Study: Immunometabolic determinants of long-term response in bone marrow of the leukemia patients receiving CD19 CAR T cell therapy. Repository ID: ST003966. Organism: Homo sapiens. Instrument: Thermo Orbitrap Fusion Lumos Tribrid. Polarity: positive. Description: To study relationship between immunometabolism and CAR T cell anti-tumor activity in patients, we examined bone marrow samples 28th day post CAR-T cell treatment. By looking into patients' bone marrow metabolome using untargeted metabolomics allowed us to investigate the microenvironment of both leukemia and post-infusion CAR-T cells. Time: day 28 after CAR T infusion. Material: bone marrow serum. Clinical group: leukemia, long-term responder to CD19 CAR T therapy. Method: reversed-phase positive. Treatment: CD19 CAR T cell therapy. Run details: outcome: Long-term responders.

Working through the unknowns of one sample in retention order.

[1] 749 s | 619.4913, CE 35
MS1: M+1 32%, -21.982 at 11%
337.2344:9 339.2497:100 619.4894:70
Best ion formula, uncertain: C36H68NaO6+.

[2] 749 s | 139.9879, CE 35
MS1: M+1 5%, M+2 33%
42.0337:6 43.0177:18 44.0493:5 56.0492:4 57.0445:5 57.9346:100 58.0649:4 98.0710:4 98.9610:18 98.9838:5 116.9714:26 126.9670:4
Reads as inorganic or metal-containing ion. This scan alone may not settle the call.

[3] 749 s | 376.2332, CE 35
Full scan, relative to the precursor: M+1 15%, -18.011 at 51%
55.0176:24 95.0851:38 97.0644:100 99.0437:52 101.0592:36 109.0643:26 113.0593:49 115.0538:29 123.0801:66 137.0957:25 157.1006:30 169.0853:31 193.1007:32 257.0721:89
C18H34NO7+; most likely C18H30O7 as [M+NH4]+. No structure assigned.

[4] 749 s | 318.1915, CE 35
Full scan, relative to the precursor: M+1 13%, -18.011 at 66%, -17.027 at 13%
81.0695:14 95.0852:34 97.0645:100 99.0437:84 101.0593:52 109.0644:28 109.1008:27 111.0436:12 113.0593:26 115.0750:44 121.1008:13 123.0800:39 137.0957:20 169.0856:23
C15H28NO6+; most likely C15H24O6 as [M+NH4]+. No structure assigned.
Structure candidates for C15H24O6 [M+NH4]+, most likely first: CC=COC1C(C2COC(C)(C)O2)OC2OC(C)(C)OC21 0.11; none of these 0.89

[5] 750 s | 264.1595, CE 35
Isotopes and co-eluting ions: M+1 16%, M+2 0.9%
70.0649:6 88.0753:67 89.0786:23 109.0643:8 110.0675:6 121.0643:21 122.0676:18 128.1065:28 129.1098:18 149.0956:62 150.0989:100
C15H22NO3+; most likely C15H21NO3 as [M+H]+. No structure assigned.
Structure candidates for C15H21NO3 [M+H]+, most likely first: 1-(4-methoxyphenyl)-2-methyl-2-morpholin-4-ylpropan-1-one, COc1ccc(C(=O)C(C)(C)N2CCOCC2)cc1 0.27; 1-(3-methoxyphenyl)-2-methyl-2-morpholin-4-ylpropan-1-one, COc1cccc(C(=O)C(C)(C)N2CCOCC2)c1 0.05; 2-(4-methoxyphenyl)-2-methyl-1-morpholin-4-ylpropan-1-one, COc1ccc(C(C)(C)C(=O)N2CCOCC2)cc1 0.04; none of these 0.64

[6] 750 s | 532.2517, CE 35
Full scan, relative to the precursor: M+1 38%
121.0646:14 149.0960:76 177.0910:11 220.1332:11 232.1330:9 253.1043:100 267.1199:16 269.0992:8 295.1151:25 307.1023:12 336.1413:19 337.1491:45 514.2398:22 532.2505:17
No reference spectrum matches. Formula candidates: C26H39NNaO9+ 0.86. If right, neutral C26H39NO9, [M+Na]+. Mass differences fit H2O to 514.2398.

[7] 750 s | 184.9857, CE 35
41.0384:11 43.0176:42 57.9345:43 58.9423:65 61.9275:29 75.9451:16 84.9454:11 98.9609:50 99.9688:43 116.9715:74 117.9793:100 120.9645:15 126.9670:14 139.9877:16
Reads as inorganic or metal-containing ion.

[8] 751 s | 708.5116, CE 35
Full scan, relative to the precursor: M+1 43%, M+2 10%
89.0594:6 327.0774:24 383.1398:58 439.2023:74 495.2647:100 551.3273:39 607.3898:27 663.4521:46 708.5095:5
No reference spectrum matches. Formula candidates: C44H71NO4P+ 0.23. Mass differences fit C2H7N to 663.4521.

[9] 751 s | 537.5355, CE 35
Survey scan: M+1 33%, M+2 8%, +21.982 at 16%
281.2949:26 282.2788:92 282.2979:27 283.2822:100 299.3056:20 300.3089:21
Ion formula C34H69N2O2+; adduct and structure open. Much of the strong signal is not assigned to this ion.

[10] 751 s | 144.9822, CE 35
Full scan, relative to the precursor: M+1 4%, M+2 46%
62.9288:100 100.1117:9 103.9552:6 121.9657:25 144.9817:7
Reads as inorganic or metal-containing ion.

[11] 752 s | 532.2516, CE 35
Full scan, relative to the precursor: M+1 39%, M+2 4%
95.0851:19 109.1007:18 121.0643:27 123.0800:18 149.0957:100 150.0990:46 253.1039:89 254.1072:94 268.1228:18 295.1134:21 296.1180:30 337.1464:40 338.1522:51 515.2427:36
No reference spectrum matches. Formula: undetermined.

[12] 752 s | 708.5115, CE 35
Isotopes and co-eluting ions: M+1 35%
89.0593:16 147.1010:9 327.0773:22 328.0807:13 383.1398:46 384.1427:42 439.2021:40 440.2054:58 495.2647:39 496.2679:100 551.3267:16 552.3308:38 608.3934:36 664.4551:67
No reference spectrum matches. Formula: undetermined.

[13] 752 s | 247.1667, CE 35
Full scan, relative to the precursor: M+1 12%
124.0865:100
Best ion formula, uncertain: C12H19N6+.

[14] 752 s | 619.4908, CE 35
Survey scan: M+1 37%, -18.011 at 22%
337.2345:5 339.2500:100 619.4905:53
Best ion formula, uncertain: C36H68NaO6+.

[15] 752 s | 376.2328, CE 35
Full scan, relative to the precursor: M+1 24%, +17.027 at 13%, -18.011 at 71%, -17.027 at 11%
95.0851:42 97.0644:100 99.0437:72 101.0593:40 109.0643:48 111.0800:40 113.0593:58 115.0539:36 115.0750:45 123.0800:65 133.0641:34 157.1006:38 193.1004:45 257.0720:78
C18H34NO7+; most likely C18H30O7 as [M+NH4]+. No structure assigned.

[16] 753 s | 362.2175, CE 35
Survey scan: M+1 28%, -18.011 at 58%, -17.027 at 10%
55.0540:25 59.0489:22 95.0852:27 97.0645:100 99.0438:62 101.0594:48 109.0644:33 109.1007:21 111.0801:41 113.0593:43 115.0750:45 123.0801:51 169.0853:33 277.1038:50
C17H32NO7+; most likely C17H28O7 as [M+NH4]+. No structure assigned.

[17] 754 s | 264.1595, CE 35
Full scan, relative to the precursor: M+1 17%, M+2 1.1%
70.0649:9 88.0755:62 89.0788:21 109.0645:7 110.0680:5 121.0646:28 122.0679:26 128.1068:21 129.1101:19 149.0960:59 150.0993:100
C15H22NO3+; most likely C15H21NO3 as [M+H]+. No structure assigned.
Structure candidates for C15H21NO3 [M+H]+, most likely first: 1-(4-methoxyphenyl)-2-methyl-2-morpholin-4-ylpropan-1-one, COc1ccc(C(=O)C(C)(C)N2CCOCC2)cc1 0.27; 1-(3-methoxyphenyl)-2-methyl-2-morpholin-4-ylpropan-1-one, COc1cccc(C(=O)C(C)(C)N2CCOCC2)c1 0.05; 2-(4-methoxyphenyl)-2-methyl-1-morpholin-4-ylpropan-1-one, COc1ccc(C(C)(C)C(=O)N2CCOCC2)cc1 0.04; none of these 0.64

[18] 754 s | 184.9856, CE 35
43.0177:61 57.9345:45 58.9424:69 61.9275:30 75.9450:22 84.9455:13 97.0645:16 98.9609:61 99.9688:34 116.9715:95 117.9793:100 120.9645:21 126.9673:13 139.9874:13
Reads as inorganic or metal-containing ion.

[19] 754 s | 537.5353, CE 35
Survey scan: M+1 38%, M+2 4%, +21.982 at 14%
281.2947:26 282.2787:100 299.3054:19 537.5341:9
[M+H]+ of C34H68N2O2; probably N-[2-(hexadecanoylamino)ethyl]hexadecanamide, CCCCCCCCCCCCCCCC(=O)NCCNC(=O)CCCCCCCCCCCCCCC or a near isomer. Class: Fatty Acyls.
Structure candidates for C34H68N2O2 [M+H]+, most likely first: N-[2-(hexadecanoylamino)ethyl]hexadecanamide, CCCCCCCCCCCCCCCC(=O)NCCNC(=O)CCCCCCCCCCCCCCC 0.73; 2-hexyl-N-[2-(2-hexyldecanoylamino)ethyl]decanamide, CCCCCCCCC(CCCCCC)C(=O)NCCNC(=O)C(CCCCCC)CCCCCCCC 0.04; none of these 0.23

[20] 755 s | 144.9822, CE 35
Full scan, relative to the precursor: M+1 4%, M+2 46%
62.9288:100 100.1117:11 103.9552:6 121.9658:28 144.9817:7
Reads as inorganic or metal-containing ion.

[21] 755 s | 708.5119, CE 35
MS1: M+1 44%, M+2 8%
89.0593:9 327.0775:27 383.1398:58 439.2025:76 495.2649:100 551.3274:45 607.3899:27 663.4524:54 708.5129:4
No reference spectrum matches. Formula candidates: C44H71NO4P+ 0.20. Mass differences fit C2H7N to 663.4524.

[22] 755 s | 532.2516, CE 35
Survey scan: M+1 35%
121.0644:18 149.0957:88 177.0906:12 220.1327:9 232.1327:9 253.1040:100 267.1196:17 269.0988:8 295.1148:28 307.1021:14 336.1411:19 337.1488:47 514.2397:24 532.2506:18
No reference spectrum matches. Formula candidates: C26H39NNaO9+ 0.81. If right, neutral C26H39NO9, [M+Na]+. Mass differences fit H2O to 514.2397.

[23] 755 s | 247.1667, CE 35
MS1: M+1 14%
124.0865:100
Best ion formula, uncertain: C12H19N6+.

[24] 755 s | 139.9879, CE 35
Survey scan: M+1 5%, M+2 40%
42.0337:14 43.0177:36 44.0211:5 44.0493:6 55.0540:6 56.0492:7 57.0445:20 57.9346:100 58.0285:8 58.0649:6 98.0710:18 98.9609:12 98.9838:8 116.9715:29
Reads as inorganic or metal-containing ion. This scan alone may not settle the call.

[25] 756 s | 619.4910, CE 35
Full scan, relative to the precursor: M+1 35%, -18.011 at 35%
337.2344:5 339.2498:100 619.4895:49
Best ion formula, uncertain: C36H68NaO6+.

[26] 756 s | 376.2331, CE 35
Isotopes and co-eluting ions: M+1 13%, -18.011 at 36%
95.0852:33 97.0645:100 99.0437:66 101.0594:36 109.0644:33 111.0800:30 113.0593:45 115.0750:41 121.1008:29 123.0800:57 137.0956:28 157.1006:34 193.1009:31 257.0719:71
C18H34NO7+; most likely C18H30O7 as [M+NH4]+. No structure assigned.

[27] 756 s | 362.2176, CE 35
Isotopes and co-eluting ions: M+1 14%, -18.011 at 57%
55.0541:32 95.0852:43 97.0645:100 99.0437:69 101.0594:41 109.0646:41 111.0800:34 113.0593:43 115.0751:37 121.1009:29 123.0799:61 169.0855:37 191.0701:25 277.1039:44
C17H32NO7+; most likely C17H28O7 as [M+NH4]+. No structure assigned.

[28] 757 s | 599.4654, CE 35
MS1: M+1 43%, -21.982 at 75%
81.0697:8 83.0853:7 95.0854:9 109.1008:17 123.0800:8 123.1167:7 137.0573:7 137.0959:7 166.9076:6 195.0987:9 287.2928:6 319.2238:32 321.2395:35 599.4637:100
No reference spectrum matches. Formula candidates: C36H64NaO5+ 0.24.

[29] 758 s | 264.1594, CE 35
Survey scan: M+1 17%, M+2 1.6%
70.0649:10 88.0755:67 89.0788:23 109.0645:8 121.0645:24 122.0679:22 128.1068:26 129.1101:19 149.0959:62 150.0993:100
C15H22NO3+; most likely C15H21NO3 as [M+H]+. No structure assigned.
Structure candidates for C15H21NO3 [M+H]+, most likely first: 1-(4-methoxyphenyl)-2-methyl-2-morpholin-4-ylpropan-1-one, COc1ccc(C(=O)C(C)(C)N2CCOCC2)cc1 0.27; 1-(3-methoxyphenyl)-2-methyl-2-morpholin-4-ylpropan-1-one, COc1cccc(C(=O)C(C)(C)N2CCOCC2)c1 0.05; 2-(4-methoxyphenyl)-2-methyl-1-morpholin-4-ylpropan-1-one, COc1ccc(C(C)(C)C(=O)N2CCOCC2)cc1 0.04; none of these 0.64
